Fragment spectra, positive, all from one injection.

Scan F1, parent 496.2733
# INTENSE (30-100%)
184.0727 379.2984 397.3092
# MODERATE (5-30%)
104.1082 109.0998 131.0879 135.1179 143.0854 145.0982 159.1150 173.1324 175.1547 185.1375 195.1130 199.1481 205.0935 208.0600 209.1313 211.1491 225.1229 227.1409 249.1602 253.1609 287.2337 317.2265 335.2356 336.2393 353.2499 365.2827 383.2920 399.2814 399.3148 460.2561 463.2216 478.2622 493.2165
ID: Low-mass fragments fit 173.1324 C13H17+, 143.0854 C11H11+. Retention time: 4.0 min.

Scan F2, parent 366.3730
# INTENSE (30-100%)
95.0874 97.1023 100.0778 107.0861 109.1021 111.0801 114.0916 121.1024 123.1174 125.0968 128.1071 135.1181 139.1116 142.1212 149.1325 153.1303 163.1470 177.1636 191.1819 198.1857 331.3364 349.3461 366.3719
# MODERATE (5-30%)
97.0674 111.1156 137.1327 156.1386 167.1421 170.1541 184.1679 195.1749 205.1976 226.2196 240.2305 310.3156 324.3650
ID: Ion formula C24H48NO+; adduct and structure open. Retention time: 8.7 min.

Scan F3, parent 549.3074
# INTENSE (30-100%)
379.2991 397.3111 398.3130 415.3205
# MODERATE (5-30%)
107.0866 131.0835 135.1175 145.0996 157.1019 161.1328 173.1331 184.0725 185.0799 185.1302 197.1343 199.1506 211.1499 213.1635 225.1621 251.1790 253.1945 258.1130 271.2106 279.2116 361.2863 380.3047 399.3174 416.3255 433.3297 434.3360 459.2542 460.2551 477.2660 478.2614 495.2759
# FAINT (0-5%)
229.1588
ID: Ion formula C27H49O9S+; adduct and structure open. A better scan would help confirm this. Retention time: 3.9 min.

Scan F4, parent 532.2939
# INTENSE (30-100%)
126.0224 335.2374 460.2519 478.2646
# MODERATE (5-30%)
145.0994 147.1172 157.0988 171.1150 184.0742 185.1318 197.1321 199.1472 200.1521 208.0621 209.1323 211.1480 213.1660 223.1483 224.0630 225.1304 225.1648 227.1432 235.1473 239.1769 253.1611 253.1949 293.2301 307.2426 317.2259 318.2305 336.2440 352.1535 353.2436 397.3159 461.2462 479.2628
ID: Ion C26H46NO8S+, likely [M+H]+ of C26H45NO8S; structure open. Likely class: Steroids and steroid derivatives. Confidence 0.86. Retention time: 3.9 min.
Structure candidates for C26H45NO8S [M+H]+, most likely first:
CC(CC(O)C(=O)NCCS(=O)(=O)O)C1CCC2C3C(O)CC4CC(O)CCC4(C)C3CC(O)C12C, p=45%
CC(CC(O)C(=O)NCCS(=O)(=O)O)C1CC(O)C2C3C(O)CC4CC(O)CCC4(C)C3CCC12C, p=7%
something else, p=48%
Annotated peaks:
m/z 460.2519 C26H38NO4S+ (H8O4 lost)
m/z 336.2440 C24H32O+•
m/z 335.2374 C24H31O+
m/z 317.2259 C24H29+
m/z 307.2426 C23H31+
m/z 293.2301 C19H33S+
m/z 253.1949 C19H25+
m/z 227.1432 C16H19O+
m/z 225.1648 C17H21+
m/z 225.1304 C13H21OS+
m/z 223.1483 C17H19+
m/z 211.1480 C16H19+
m/z 209.1323 C16H17+
m/z 197.1321 C15H17+
m/z 185.1318 C14H17+
m/z 147.1172 C11H15+
m/z 126.0224 C2H8NO3S+

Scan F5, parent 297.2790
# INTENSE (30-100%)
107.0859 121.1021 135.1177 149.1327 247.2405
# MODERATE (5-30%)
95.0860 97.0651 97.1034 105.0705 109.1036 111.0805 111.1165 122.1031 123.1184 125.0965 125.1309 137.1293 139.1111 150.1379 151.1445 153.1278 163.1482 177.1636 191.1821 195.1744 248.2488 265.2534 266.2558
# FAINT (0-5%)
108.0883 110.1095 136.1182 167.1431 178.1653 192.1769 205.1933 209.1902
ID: Ion C19H37O2+, likely [M+H]+ of C19H36O2; structure open. Likely class: Fatty Acyls. Confidence 0.80. Retention time: 8.3 min.
Annotated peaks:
m/z 265.2534 C18H33O+ (CH4O lost)
m/z 209.1902 C14H25O+ (C5H12O lost)
m/z 195.1744 C13H23O+
m/z 167.1431 C11H19O+
m/z 163.1482 C12H19+
m/z 153.1278 C10H17O+
m/z 149.1327 C11H17+
m/z 139.1111 C9H15O+
m/z 135.1177 C10H15+
m/z 125.0965 C8H13O+
m/z 121.1021 C9H13+
m/z 111.1165 C8H15+
m/z 111.0805 C7H11O+
m/z 107.0859 C8H11+
m/z 105.0705 C8H9+
m/z 97.0651 C6H9O+
m/z 95.0860 C7H11+

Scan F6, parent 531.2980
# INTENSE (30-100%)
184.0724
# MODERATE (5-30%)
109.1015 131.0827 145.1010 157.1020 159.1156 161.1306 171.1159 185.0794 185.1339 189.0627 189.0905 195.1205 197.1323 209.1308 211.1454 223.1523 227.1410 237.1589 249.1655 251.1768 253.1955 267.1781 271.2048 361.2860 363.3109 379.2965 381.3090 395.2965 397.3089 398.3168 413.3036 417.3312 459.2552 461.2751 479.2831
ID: Low-mass fragments fit 145.1010 C11H13+, 109.1015 C8H13+. Retention time: 4.3 min.

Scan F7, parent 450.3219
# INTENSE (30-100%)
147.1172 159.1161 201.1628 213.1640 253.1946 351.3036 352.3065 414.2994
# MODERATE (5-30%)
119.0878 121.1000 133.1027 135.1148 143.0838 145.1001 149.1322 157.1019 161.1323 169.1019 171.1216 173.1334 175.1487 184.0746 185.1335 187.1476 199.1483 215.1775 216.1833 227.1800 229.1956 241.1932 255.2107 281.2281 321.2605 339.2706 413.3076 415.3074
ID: Ion formula C26H44NO5+; adduct and structure open. Retention time: 5.0 min.

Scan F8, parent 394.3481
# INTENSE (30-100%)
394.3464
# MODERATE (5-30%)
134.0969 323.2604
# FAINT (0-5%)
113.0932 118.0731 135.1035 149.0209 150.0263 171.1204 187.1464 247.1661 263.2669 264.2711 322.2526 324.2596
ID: [M+H]+ of C28H43N, probably DODPA, CC(C)(C)CC(C)(C)c1ccc(Nc2ccc(C(C)(C)CC(C)(C)C)cc2)cc1. Likely class: Benzene and substituted derivatives. A better scan would help confirm this. Confidence 0.72. Retention time: 8.7 min.
Structure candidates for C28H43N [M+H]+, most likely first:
DODPA, CC(C)(C)CC(C)(C)c1ccc(Nc2ccc(C(C)(C)CC(C)(C)C)cc2)cc1, p=72%
CCC(C)CC(C)(C)c1ccc(Nc2ccc(C(C)(C)CC(C)(C)C)cc2)cc1, p=8%
CC(C)CCC(C)(C)c1ccc(Nc2ccc(C(C)(C)CC(C)(C)C)cc2)cc1, p=3%
something else, p=17%
Annotated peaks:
m/z 394.3464 C28H44N+ (precursor)
m/z 323.2604 C23H33N+•
m/z 322.2526 C23H32N+ (piece *C(C)(C)c1ccc(Nc2ccc(C(C)(C)CC(C)(C)C)cc2)cc1)
m/z 135.1035 C9H13N+•
m/z 134.0969 C9H12N+

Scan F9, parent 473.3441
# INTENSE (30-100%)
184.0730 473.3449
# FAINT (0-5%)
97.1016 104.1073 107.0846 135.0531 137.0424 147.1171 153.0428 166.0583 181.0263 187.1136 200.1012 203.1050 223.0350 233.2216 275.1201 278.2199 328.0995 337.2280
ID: Low-mass fragments fit 104.1073 C5H14NO+, 97.1016 C7H13+. Retention time: 6.5 min.

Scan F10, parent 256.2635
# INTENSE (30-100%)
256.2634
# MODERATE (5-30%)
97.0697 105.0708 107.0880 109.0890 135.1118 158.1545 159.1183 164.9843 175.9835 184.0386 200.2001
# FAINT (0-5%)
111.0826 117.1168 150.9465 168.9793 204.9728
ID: Tentative composition C16H34NO+. A better scan would help confirm this. Retention time: 7.0 min.

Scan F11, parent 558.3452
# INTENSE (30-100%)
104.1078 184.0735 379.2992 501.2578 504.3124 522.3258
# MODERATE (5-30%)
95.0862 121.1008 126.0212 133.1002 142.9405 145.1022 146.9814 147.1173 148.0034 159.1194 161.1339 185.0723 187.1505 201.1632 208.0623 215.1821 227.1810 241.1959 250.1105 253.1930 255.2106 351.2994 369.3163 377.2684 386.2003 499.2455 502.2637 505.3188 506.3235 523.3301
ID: Mass differences fit 2 H2O to 522.3258. Low-mass fragments fit 147.1173 C11H15+, 121.1008 C9H13+, 95.0862 C7H11+. Retention time: 5.1 min.

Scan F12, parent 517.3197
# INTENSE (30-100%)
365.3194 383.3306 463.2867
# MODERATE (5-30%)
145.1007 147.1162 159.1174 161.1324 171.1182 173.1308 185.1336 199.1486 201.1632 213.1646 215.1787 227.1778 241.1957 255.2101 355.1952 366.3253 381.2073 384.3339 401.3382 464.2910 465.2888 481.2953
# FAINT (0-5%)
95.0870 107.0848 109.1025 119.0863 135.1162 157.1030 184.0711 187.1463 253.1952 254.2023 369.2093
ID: Ion C27H49O7S+, likely [M+H]+ of C27H48O7S; structure open. Likely class: Steroids and steroid derivatives. Confidence 0.89. Retention time: 5.2 min.
Structure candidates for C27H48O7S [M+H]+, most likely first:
CC(CCCC(C)C1CCC2C3C(O)CC4CC(O)CCC4(C)C3CC(O)C12C)COS(=O)(=O)O (in silico), p=13%
something else, p=87%
Annotated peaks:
m/z 463.2867 C27H43O4S+ (3 H2O lost)
m/z 369.2093 C20H33O4S+
m/z 355.1952 C19H31O4S+
m/z 255.2101 C19H27+
m/z 253.1952 C19H25+
m/z 241.1957 C18H25+
m/z 215.1787 C16H23+
m/z 213.1646 C16H21+
m/z 201.1632 C15H21+
m/z 199.1486 C15H19+
m/z 185.1336 C14H17+
m/z 161.1324 C12H17+
m/z 159.1174 C12H15+
m/z 147.1162 C11H15+
m/z 145.1007 C11H13+
m/z 107.0848 C8H11+

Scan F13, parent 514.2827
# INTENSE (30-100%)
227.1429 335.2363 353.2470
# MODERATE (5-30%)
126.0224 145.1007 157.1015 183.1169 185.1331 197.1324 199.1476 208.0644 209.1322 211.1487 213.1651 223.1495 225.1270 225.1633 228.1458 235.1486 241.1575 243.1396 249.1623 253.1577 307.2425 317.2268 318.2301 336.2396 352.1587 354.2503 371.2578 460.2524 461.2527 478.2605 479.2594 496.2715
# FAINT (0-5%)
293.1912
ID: [M+H]+ of C26H43NO7S, probably 7-oxo-taurodeoxycholate, CC(CCC(=O)NCCS(=O)(=O)O)C1CCC2C3C(=O)CC4CC(O)CCC4(C)C3CC(O)C12C. Likely class: Steroids and steroid derivatives. Confidence 0.70. Retention time: 3.9 min.
Structure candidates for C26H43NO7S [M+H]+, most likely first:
7-oxo-taurodeoxycholate, CC(CCC(=O)NCCS(=O)(=O)O)C1CCC2C3C(=O)CC4CC(O)CCC4(C)C3CC(O)C12C, p=70%
something else, p=30%
Annotated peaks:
m/z 496.2715 C26H42NO6S+ (H2O lost)
m/z 460.2524 C26H38NO4S+ (3 H2O lost)
m/z 371.2578 C24H35O3+
m/z 353.2470 C24H33O2+
m/z 352.1587 C18H26NO4S+
m/z 335.2363 C24H31O+
m/z 317.2268 C24H29+
m/z 307.2425 C23H31+
m/z 235.1486 C18H19+
m/z 227.1429 C16H19O+
m/z 225.1633 C17H21+
m/z 225.1270 C16H17O+
m/z 211.1487 C16H19+
m/z 209.1322 C16H17+
m/z 208.0644 C7H14NO4S+ (piece *C(C)CCC(=O)NCCS(=O)(=O)O)
m/z 199.1476 C15H19+
m/z 197.1324 C15H17+
m/z 185.1331 C14H17+
m/z 183.1169 C14H15+
m/z 157.1015 C12H13+
m/z 145.1007 C11H13+
m/z 126.0224 C2H8NO3S+

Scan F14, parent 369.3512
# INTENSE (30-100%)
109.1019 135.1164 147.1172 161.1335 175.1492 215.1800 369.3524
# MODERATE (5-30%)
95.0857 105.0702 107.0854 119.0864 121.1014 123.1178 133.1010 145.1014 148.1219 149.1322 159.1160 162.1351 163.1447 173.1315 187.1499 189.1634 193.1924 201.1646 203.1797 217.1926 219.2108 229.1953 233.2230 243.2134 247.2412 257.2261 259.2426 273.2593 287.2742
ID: [M+H-H2O]+ of C27H46O; best candidate, uncertain: Cholesterol, CC(C)CCCC(C)C1CCC2C3CC=C4CC(O)CCC4(C)C3CCC12C. Likely class: Steroids and steroid derivatives. Confidence 0.60. Retention time: 9.1 min.
Structure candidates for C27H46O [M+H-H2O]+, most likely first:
Cholesterol, CC(C)CCCC(C)C1CCC2C3CC=C4CC(O)CCC4(C)C3CCC12C, p=60%
something else, p=40%
Annotated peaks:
m/z 369.3524 C27H45+ (precursor)
m/z 287.2742 C21H35+ (C6H10 lost)
m/z 259.2426 C19H31+
m/z 257.2261 C19H29+
m/z 229.1953 C17H25+
m/z 219.2108 C16H27+
m/z 215.1800 C16H23+
m/z 203.1797 C15H23+
m/z 201.1646 C15H21+
m/z 189.1634 C14H21+
m/z 175.1492 C13H19+
m/z 161.1335 C12H17+
m/z 159.1160 C12H15+
m/z 149.1322 C11H17+
m/z 147.1172 C11H15+
m/z 145.1014 C11H13+
m/z 135.1164 C10H15+
m/z 133.1010 C10H13+
m/z 123.1178 C9H15+
m/z 121.1014 C9H13+
m/z 119.0864 C9H11+
m/z 109.1019 C8H13+
m/z 107.0854 C8H11+
m/z 105.0702 C8H9+
m/z 95.0857 C7H11+

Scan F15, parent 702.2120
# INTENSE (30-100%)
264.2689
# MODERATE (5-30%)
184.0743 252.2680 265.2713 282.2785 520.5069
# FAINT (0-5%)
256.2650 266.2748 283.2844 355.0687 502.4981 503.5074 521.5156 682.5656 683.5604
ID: Reads as siloxane background ion. A better scan would help confirm this. Confidence 0.93. Retention time: 8.5 min.

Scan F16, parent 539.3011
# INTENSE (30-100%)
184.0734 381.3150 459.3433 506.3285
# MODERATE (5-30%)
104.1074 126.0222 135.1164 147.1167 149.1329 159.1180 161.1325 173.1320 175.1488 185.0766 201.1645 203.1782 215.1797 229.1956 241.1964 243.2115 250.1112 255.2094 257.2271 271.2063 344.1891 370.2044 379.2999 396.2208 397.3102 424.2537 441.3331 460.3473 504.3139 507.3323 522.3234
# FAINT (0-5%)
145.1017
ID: Low-mass fragments fit 173.1320 C13H17+, 161.1325 C12H17+, 149.1329 C11H17+, 147.1167 C11H15+, 135.1164 C10H15+, 104.1074 C5H14NO+. Retention time: 5.2 min.

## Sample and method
Species named by the depositors: Chordata
Mass spectrometer: maXis
Extract: methanol (100%)
Animal group: reptile
Material: feces (bile acid extract)
Method: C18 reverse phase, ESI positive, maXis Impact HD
Health: no disease reported
Study: TEST Bile Acids
